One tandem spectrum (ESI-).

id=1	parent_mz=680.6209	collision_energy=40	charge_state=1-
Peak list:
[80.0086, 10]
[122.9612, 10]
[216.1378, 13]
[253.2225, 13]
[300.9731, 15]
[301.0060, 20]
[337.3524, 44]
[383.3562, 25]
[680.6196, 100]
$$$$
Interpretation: Ion formula C42H82NO5-; adduct and structure open. RT = 9.4 min

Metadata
Species: Triticum aestivum
Acquired on: Thermo Q Exactive HF-X Orbitrap
Method: negative polarity, C18
Extract: 80% methanol
Material: grain
Strain: Zhoumai 22
Sample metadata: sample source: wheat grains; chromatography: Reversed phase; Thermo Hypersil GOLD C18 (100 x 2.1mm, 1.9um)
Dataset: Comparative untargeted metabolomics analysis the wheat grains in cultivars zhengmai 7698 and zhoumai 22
